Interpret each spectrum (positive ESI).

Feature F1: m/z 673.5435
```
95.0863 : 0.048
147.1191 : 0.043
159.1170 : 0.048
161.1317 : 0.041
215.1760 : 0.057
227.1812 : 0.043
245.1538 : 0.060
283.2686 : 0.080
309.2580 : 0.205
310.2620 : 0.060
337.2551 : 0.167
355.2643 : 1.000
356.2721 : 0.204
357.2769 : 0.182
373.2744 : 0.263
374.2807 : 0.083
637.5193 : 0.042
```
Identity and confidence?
Ion C42H73O6+, likely [M+H]+ of C42H72O6; structure open. Observed at 8.2 min.

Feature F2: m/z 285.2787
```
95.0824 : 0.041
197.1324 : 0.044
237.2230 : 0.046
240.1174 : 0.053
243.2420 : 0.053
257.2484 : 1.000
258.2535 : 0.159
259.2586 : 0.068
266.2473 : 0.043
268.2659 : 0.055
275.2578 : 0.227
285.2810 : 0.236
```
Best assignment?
Ion formula probably C18H37O2+. This scan alone may not settle the call. Observed at 8.3 min.

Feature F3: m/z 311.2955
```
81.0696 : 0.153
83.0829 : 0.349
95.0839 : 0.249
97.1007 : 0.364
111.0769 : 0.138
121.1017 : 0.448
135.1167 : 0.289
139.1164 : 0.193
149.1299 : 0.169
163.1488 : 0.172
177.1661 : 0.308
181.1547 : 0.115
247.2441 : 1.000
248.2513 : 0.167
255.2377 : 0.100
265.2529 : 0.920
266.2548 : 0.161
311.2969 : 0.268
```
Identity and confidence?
Ion formula C20H39O2+; adduct and structure open. This scan alone may not settle the call. Observed at 8.4 min.

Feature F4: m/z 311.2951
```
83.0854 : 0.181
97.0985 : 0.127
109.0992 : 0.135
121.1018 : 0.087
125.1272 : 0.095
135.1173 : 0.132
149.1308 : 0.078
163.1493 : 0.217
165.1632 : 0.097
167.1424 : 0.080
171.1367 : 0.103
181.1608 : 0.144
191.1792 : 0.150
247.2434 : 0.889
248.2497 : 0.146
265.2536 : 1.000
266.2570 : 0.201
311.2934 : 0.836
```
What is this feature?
Ion formula C20H39O2+; adduct and structure open. This scan alone may not settle the call. Observed at 8.4 min.

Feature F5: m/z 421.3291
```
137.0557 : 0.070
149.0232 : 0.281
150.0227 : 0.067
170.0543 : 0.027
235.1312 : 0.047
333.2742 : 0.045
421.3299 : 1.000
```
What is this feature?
Ion formula probably C24H46NaO4+. Another ion of the same compound would help confirm this. Observed at 8.4 min.

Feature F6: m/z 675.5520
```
135.1143 : 0.066
147.1171 : 0.053 = C11H15+
149.1304 : 0.064
265.2512 : 0.061 = C18H33O+
283.2606 : 0.250 = C18H35O2+
284.2651 : 0.059
339.2662 : 0.127 = C24H35O+
357.2775 : 1.000 = C24H37O2+
358.2816 : 0.276
```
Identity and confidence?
Ion C42H75O6+, likely [M+H]+ of C42H74O6; structure open. (p = 0.89). Observed at 8.5 min.
Structure candidates for C42H74O6 [M+H]+, most likely first: CCCCCCC(O)CCCCCCCCCCC(=O)OC1CCC2(C)C(CCC3C2CC(O)C2(C)C(C(C)CCC(=O)O)CCC32)C1 (in silico) (0.08); CCCCCCC(O)CCCCCCCCCCC(=O)OC1CCC2(C)C(C1)CC(O)C1C2CCC2(C)C(C(C)CCC(=O)O)CCC12 (in silico) (0.06); something else (0.86)

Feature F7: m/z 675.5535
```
81.0685 : 0.040
147.1157 : 0.066 = C11H15+
149.1351 : 0.050
265.2485 : 0.050
283.2617 : 0.234 = C18H35O2+
284.2650 : 0.051
339.2645 : 0.090
357.2773 : 1.000 = C24H37O2+
358.2814 : 0.185
375.2835 : 0.056
```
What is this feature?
Ion C42H75O6+, likely [M+H]+ of C42H74O6; structure open. (p = 0.88). Observed at 8.5 min.
Structure candidates for C42H74O6 [M+H]+, most likely first: CCCCCCC(O)CCCCCCCCCCC(=O)OC1CCC2(C)C(CCC3C2CC(O)C2(C)C(C(C)CCC(=O)O)CCC32)C1 (in silico) (0.08); CCCCCCC(O)CCCCCCCCCCC(=O)OC1CCC2(C)C(C1)CC(O)C1C2CCC2(C)C(C(C)CCC(=O)O)CCC12 (in silico) (0.06); something else (0.86)

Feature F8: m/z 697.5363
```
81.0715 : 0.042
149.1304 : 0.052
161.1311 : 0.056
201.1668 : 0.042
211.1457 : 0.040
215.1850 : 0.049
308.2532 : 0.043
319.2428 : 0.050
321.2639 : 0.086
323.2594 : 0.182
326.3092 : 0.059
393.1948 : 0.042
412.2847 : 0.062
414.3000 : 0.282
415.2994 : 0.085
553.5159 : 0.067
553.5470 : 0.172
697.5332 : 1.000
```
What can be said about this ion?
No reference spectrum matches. No confident formula. Small ions: 161.1311 C12H17+. Observed at 8.5 min.

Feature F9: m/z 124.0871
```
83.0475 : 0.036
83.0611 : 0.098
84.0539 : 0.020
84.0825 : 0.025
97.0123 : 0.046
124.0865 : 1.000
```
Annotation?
Ion formula C6H10N3+; adduct and structure open. Observed at 8.6 min.

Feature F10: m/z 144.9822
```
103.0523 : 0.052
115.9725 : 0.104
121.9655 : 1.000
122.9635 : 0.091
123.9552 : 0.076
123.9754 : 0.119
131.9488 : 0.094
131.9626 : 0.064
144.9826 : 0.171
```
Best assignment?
Likely inorganic or metal-containing ion. (p = 0.80). Observed at 8.6 min.

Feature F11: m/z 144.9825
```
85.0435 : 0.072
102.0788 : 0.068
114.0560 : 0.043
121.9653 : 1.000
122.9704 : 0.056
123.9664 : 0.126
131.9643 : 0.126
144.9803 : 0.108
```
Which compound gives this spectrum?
Likely inorganic or metal-containing ion. (p = 0.80). Observed at 8.7 min.

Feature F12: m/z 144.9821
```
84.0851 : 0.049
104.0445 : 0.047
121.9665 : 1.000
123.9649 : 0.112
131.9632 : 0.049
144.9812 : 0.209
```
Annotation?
Ion formula probably C2H7ClO3P+. This scan alone may not settle the call. Some main peaks are unassigned, so the spectrum may be mixed. Observed at 8.7 min.

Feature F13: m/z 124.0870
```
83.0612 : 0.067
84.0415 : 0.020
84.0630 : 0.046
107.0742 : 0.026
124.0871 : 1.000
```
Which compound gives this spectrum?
Ion formula probably C6H10N3+. Observed at 8.7 min.

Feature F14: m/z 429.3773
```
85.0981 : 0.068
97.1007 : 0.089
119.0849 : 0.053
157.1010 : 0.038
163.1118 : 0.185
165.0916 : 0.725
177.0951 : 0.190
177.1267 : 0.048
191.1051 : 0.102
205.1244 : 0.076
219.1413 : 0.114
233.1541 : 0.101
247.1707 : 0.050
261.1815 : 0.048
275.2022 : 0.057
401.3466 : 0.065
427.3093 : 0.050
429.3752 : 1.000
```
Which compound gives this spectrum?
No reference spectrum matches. No confident formula. Small ions: 163.1118 C11H15O+, 157.1010 C12H13+, 119.0849 C9H11+, 97.1007 C7H13+. Observed at 8.7 min.

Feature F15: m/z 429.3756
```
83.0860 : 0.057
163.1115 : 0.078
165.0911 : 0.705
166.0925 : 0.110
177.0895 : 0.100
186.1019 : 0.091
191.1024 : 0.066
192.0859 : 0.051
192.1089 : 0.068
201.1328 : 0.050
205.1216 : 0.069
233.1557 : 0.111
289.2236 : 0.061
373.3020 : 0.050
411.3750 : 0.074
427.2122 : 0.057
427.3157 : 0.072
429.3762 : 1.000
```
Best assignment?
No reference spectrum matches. No confident formula. Small ions: 165.0911 C10H13O2+, 163.1115 C11H15O+, 83.0860 C6H11+. Observed at 8.7 min.

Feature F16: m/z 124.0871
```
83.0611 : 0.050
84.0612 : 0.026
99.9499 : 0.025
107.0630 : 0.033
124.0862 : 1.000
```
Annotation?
Ion formula C6H10N3+; adduct and structure open. Observed at 8.7 min.

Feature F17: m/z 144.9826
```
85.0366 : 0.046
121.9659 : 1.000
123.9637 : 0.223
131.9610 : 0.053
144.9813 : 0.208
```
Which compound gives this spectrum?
Ion formula probably C5H2N2NaS+. Some main peaks are unassigned, so the spectrum may be mixed. Observed at 8.8 min.

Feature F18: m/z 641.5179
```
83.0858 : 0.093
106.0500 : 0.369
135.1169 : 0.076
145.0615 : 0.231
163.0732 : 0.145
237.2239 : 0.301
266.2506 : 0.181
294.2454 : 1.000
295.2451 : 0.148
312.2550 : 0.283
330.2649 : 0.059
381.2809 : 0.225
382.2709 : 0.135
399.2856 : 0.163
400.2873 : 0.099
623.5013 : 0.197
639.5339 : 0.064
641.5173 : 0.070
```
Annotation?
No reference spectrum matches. No confident formula. Small ions: 135.1169 C10H15+, 106.0500 C3H8NO3+, 83.0858 C6H11+. Observed at 8.8 min.

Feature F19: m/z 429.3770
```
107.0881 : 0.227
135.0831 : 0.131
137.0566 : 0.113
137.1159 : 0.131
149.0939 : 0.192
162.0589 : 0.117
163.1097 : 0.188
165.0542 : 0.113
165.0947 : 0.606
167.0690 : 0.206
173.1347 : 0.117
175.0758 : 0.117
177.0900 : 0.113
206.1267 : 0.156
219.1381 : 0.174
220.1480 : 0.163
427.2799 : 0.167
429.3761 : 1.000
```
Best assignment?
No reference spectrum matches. No confident formula. Observed at 8.9 min.

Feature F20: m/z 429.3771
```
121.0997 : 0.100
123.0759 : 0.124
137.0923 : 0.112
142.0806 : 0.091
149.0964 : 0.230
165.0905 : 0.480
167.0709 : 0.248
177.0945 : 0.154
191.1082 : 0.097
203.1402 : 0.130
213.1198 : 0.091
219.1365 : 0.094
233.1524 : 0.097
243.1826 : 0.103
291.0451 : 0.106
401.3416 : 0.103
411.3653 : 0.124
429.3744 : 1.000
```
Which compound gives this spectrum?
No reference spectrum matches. No confident formula. Precursor loses H2O to 411.3653. Small ions: 149.0964 C10H13O+. Observed at 8.9 min.

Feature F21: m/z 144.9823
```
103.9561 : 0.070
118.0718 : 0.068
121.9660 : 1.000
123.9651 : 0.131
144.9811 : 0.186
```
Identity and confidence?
Likely inorganic or metal-containing ion. (p = 0.80). Observed at 8.9 min.

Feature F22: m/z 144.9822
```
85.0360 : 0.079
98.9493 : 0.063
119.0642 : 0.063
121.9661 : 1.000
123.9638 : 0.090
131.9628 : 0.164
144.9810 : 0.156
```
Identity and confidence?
Likely inorganic or metal-containing ion. (p = 0.80). Observed at 8.9 min.

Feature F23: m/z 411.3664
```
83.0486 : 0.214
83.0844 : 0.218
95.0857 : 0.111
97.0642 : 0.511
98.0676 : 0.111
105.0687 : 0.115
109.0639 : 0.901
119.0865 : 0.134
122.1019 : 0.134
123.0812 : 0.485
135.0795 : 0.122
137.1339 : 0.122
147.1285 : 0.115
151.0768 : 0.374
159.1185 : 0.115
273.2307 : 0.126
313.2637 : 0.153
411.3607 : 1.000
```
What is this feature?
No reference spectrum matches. No confident formula. Small ions: 105.0687 C8H9+, 95.0857 C7H11+, 83.0844 C6H11+. Observed at 9.0 min.

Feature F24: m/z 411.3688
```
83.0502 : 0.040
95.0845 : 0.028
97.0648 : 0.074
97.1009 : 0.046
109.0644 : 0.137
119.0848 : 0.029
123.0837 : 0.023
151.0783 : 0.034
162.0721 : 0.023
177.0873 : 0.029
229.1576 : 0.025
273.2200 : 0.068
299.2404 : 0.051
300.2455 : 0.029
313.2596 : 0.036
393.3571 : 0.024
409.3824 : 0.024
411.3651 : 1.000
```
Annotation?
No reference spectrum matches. Ranked ion formulas (unconfirmed): C23H47N4O2+, score 0.15. Precursor loses H2O to 393.3571. Small ions: 119.0848 C9H11+, 97.1009 C7H13+, 97.0648 C6H9O+, 95.0845 C7H11+. Observed at 9.1 min.

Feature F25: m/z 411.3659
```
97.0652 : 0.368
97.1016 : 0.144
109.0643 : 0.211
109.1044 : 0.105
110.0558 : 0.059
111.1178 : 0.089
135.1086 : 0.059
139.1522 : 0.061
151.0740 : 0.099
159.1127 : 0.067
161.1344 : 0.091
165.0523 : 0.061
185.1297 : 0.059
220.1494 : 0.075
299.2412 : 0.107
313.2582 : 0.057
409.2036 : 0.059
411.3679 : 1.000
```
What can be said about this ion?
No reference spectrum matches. No confident formula. Small ions: 97.1016 C7H13+, 97.0652 C6H9O+. Observed at 9.1 min.

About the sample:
Organism: Homo sapiens
MS platform: maXis
Clinical group: healthy
Extract: methanol-water (1:1)
Material: feces
Method: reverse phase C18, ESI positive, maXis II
Title: twin study
Keywords: fecal, NAFLD, twins
